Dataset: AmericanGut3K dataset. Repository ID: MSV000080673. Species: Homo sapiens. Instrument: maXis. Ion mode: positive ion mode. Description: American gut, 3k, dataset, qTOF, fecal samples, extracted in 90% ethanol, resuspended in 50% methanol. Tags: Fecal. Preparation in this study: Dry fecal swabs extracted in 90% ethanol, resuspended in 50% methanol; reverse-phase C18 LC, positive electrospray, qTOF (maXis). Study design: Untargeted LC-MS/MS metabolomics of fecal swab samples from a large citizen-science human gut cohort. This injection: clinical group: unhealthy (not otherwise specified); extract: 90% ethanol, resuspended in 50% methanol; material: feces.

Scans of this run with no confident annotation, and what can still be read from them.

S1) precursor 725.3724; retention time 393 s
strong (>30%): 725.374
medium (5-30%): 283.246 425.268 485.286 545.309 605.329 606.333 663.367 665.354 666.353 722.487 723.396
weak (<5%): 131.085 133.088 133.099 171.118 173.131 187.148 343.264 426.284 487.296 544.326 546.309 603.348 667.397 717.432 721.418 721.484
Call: Best ion formula, uncertain: C35H58NaO14+. This scan alone may not settle the call.

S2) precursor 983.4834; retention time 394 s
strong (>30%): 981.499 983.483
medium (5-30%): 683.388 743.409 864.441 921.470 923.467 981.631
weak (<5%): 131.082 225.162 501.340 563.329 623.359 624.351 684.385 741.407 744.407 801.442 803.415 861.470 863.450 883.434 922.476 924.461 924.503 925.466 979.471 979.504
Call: Best ion formula, uncertain: C47H76NaO20+. This scan alone may not settle the call.

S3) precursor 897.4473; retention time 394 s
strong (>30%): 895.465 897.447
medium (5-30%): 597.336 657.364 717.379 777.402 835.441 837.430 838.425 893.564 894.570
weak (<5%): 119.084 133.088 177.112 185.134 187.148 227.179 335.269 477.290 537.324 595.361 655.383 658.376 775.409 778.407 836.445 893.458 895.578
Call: Best ion formula, uncertain: C43H70NaO18+. This scan alone may not settle the call.

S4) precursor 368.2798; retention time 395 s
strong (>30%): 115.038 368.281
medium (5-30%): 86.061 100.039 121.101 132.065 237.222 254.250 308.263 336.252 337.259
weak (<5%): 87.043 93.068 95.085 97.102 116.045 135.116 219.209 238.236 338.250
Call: Mass differences fit CH4O to 336.252. Tentative formulas, best first: C21H38NO4+ 0.78. Assuming C21H38NO4+: main product ions: 336.252 C20H34NO3+, 237.222 C16H29O+, 219.209 C16H27+, 135.116 C10H15+, 132.065 C5H10NO3+, 121.101 C9H13+, 115.038 C5H7O3+, 100.039 C4H6NO2+, 95.085 C7H11+. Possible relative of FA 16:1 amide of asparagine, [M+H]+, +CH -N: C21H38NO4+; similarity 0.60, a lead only.

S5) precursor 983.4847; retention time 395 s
strong (>30%): 981.502 983.483 [precursor]
medium (5-30%): 683.380 743.398 803.419 [C41H64NaO14+] 863.441 921.484 922.473 923.460 924.464 981.648
weak (<5%): 143.087 147.117 [C11H15+] 179.104 [C9H16NaO2+] 213.163 [C16H21+] 504.318 563.340 623.359 624.365 684.379 741.427 [C35H65O16+] 744.403 801.448 [C37H69O18+] 804.425 864.472 925.473 979.484 979.550
Call: Best ion formula, uncertain: C47H76NaO20+. This scan alone may not settle the call.

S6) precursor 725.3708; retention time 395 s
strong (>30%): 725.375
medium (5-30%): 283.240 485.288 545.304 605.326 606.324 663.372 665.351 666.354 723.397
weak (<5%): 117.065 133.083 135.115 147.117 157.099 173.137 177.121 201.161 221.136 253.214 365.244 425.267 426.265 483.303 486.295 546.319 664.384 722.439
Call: Small ions: 147.117 C11H15+, 117.065 C4H9N2O2+.

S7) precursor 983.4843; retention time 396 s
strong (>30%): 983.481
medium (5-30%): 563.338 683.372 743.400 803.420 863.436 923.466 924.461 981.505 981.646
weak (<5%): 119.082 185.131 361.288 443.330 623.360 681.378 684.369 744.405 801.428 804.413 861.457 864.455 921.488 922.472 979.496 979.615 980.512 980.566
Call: Best ion formula, uncertain: C47H76NaO20+. This scan alone may not settle the call.

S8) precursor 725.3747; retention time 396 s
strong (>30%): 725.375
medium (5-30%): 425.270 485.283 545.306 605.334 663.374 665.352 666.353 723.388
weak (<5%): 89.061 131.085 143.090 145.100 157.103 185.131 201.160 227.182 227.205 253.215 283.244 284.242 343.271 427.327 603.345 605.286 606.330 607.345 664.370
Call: Mass differences fit C2H4O2 to 665.352. Small ions: 145.100 C11H13+, 131.085 C10H11+.

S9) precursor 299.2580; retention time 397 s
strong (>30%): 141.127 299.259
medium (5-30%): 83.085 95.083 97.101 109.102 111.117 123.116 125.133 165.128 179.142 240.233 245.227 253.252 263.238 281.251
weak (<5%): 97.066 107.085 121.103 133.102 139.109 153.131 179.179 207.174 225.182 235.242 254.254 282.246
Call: The ion is C18H35O3+. This scan alone may not settle the call.

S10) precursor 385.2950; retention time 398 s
strong (>30%): 135.116 [C10H15+] 137.132 [C10H17+] 153.127 [C10H17O+] 161.133 [C12H17+] 171.138 [C10H19O2+] 179.142 [C12H19O+] 385.292 [precursor]
medium (5-30%): 81.069 [C6H9+] 83.086 [C6H11+] 93.070 [C7H9+] 95.085 [C7H11+] 97.064 [C6H9O+] 111.115 119.085 [C9H11+] 121.100 [C9H13+] 133.099 138.135 154.129 155.142 [C10H19O+] 162.136 172.140 180.147 189.147 [C10H21O3+] 190.147 197.154 [C12H21O2+]
weak (<5%): 109.101 [C8H13+] 123.083 151.149
Call: Best ion formula, uncertain: C22H41O5+.

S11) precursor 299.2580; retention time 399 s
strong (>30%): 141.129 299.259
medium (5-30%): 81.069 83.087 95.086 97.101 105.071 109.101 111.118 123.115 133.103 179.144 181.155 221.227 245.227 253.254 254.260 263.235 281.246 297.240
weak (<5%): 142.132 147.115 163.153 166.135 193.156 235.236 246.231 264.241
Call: Mass differences fit 3 H2O to 245.227. Small ions: 109.101 C8H13+, 97.101 C7H13+, 95.086 C7H11+, 81.069 C6H9+.

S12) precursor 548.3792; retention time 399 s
strong (>30%): 153.126 171.137 [C10H19O2+] 179.143 [C12H19O+] 189.149 [C10H21O3+] 197.153 [C12H21O2+] 385.293 [C22H41O5+]
medium (5-30%): 81.071 85.027 95.085 [C7H11+] 119.085 [C9H11+] 121.101 [C9H13+] 129.056 135.116 [C10H15+] 137.134 147.064 147.114 154.132 161.133 164.092 [C6H14NO4+] 172.139 190.150 198.156 215.165 231.210 [C17H27+] 253.210 386.303 [C25H40NO2+] 471.298 545.358
Call: Ion C28H54NO9+, likely [M+NH4]+ of C28H50O9; structure open. Class: Fatty Acyls.
Possible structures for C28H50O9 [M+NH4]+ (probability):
- 29% CCCCCCC=CCC(CC(=O)OC(CCCCCCC)CC(=O)O)OC1OC(C)C(O)C(O)C1O
- 4% CCCCCCC=CCC(CC(=O)O)OC(=O)CC(CCCCCCC)OC1OC(C)C(O)C(O)C1O (in silico)
- 67% none of these

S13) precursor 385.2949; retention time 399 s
strong (>30%): 135.117 [C10H15+] 137.132 [C10H17+] 153.127 [C10H17O+] 161.132 [C12H17+] 171.137 [C10H19O2+] 179.143 [C12H19O+]
medium (5-30%): 81.070 [C6H9+] 95.085 [C7H11+] 138.135 154.131 155.143 [C10H19O+] 172.139 180.145 189.147 [C10H21O3+] 197.153 [C12H21O2+] 385.294 [precursor]
weak (<5%): 83.084 93.071 97.066 109.101 [C8H13+] 111.116 119.085 121.100 123.083 137.095 [C9H13O+] 141.091 162.137
Call: Best ion formula, uncertain: C22H41O5+.

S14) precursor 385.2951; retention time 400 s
strong (>30%): 135.117 [C10H15+] 137.132 [C10H17+] 153.127 [C10H17O+] 161.131 171.137 [C10H19O2+] 179.143 [C12H19O+]
medium (5-30%): 81.071 95.086 [C7H11+] 111.116 [C8H15+] 119.087 127.082 138.136 151.148 [C11H19+] 155.145 171.106 172.140 180.147 189.146 197.152 [C12H21O2+]
weak (<5%): 93.069 [C7H9+] 97.065 107.085 111.080 148.061 154.130 198.153 227.129 383.241
Call: Best ion formula, uncertain: C22H41O5+.

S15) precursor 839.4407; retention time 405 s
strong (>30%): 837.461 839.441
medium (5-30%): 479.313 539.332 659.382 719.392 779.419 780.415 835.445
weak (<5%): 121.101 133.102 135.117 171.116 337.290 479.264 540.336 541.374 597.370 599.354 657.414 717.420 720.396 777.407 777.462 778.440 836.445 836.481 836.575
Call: Best ion formula, uncertain: C41H68NaO16+. This scan alone may not settle the call.
